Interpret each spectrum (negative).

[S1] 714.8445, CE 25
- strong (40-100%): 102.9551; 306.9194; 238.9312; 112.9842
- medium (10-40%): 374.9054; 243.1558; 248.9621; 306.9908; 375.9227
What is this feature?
Likely salt cluster ion: C10H10O20ClNa10-. Confidence 0.77. Observed at 14.5 min.

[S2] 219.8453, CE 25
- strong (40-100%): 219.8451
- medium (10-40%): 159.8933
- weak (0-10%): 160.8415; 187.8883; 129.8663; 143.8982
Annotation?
Reads as inorganic or metal-containing ion. Confidence 0.80. Observed at 14.6 min.

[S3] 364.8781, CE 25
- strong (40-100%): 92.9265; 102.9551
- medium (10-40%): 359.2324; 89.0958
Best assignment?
Reads as inorganic or metal-containing ion. Confidence 0.65. Observed at 14.6 min.

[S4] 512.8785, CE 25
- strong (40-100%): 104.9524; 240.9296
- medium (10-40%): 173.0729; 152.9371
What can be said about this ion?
Reads as inorganic or metal-containing ion. Confidence 0.65. Observed at 14.8 min.

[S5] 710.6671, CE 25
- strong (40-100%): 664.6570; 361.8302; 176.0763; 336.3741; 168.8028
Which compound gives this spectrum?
Ion formula probably C44H88NO5-. Observed at 14.8 min.

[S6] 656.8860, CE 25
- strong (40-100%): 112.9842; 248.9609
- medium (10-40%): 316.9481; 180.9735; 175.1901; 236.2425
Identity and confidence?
Reads as inorganic or metal-containing ion. Confidence 0.80. Observed at 14.9 min.

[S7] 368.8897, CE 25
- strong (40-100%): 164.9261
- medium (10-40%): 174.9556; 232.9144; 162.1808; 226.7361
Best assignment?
Reads as inorganic or metal-containing ion. Confidence 0.65. Observed at 14.8 min.

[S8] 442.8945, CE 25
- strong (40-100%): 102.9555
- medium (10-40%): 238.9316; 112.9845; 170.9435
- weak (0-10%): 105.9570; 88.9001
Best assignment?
Reads as inorganic or metal-containing ion. Confidence 0.80. Observed at 14.6 min.

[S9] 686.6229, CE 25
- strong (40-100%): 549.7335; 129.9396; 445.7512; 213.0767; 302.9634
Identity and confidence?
Reads as inorganic or metal-containing ion. Confidence 0.65. Observed at 14.4 min.

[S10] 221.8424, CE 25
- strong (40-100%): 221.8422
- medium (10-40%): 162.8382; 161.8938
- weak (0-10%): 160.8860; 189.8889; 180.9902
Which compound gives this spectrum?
Reads as inorganic or metal-containing ion. Confidence 0.80. Observed at 14.6 min.

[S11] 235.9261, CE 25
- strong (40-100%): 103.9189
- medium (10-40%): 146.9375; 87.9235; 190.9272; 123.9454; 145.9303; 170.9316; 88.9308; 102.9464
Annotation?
Reads as inorganic or metal-containing ion. Confidence 0.80. Observed at 14.7 min.

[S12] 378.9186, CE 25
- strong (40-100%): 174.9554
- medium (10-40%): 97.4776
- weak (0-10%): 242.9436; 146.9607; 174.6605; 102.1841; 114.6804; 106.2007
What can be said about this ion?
Reads as inorganic or metal-containing ion. Confidence 0.80. Observed at 14.4 min.

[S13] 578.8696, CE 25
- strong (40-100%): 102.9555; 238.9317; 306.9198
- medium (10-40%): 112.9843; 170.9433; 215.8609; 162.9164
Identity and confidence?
Reads as inorganic or metal-containing ion. Confidence 0.80. Observed at 14.9 min.

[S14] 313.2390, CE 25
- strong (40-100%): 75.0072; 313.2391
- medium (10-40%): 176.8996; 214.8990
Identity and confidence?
Ion formula probably C18H33O4-. A better scan would help confirm this. Much of the strong signal is not assigned to this ion. Observed at 14.7 min.

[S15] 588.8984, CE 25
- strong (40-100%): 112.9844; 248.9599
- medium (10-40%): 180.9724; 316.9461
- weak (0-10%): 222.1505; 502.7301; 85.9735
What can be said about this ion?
Reads as inorganic or metal-containing ion. Confidence 0.80. Observed at 14.5 min.

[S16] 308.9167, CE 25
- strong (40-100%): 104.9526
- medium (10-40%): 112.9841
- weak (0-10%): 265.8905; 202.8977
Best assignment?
Reads as inorganic or metal-containing ion. Confidence 0.65. Observed at 14.6 min.

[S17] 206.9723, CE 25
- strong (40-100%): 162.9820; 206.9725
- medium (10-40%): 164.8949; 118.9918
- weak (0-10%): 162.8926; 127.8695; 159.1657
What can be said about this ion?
Reads as inorganic or metal-containing ion. Confidence 0.80. Observed at 14.6 min.

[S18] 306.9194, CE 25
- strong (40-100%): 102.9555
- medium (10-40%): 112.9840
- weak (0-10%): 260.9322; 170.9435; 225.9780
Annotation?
Reads as inorganic or metal-containing ion. Confidence 0.80. Observed at 14.8 min.

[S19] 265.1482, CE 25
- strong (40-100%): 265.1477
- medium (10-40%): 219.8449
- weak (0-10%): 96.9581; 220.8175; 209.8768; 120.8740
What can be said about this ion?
Reads as inorganic or metal-containing ion. A better scan would help confirm this. Confidence 0.78. Observed at 14.6 min.

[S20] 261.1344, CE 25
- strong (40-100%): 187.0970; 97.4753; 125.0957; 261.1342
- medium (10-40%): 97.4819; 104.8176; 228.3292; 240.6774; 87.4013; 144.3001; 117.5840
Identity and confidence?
Composition C12H21O6-; not identified further. Much of the strong signal is not assigned to this ion. Observed at 14.8 min.

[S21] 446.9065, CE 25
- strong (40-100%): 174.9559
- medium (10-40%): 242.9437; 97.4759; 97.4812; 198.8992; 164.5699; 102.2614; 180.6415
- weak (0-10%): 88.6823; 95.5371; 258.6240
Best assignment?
Reads as inorganic or metal-containing ion. Confidence 0.80. Observed at 14.7 min.

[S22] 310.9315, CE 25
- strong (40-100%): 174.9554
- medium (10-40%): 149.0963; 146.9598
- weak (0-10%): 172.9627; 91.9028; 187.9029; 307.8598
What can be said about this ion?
Reads as inorganic or metal-containing ion. Confidence 0.65. The spectrum may be mixed. Observed at 14.6 min.

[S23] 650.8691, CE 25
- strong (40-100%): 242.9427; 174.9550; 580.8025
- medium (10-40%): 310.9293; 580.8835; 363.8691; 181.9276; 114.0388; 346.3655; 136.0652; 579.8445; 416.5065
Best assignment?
Reads as inorganic or metal-containing ion. Confidence 0.65. Observed at 14.6 min.

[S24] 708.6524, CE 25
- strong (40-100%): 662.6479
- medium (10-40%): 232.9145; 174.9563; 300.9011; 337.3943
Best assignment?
Composition C44H86NO5-; not identified further. Observed at 14.5 min.

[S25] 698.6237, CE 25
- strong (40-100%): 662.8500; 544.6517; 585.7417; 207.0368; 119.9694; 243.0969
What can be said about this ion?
Reads as inorganic or metal-containing ion. Confidence 0.65. Observed at 14.5 min.

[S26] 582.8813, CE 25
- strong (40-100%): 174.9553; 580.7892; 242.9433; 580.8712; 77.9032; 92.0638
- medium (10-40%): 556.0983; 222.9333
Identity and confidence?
Reads as inorganic or metal-containing ion. Confidence 0.65. Observed at 14.8 min.

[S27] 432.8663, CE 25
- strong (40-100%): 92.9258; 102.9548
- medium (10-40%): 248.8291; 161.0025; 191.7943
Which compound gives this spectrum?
Reads as inorganic or metal-containing ion. Confidence 0.65. Observed at 14.7 min.

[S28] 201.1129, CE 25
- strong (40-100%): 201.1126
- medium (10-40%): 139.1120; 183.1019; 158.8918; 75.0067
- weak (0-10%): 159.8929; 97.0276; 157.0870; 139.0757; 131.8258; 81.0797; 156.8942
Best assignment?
Ion formula probably C10H17O4-. A better scan would help confirm this. Observed at 14.8 min.

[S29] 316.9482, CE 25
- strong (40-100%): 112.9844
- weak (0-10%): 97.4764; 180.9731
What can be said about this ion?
Likely salt cluster ion: C5HO6F6Na2-. Confidence 0.95. Observed at 14.4 min.

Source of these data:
Species: Homo sapiens
Instrument: Thermo Q Exactive Orbitrap
Sample metadata: blank or medium control
This injection: method: negative ion mode; extract: methanol-chloroform lipid extraction; medium: DMEM with 10% fetal bovine serum; genotype: control shRNA (shNC); material: renal cancer cells; strain: RCC4
Title: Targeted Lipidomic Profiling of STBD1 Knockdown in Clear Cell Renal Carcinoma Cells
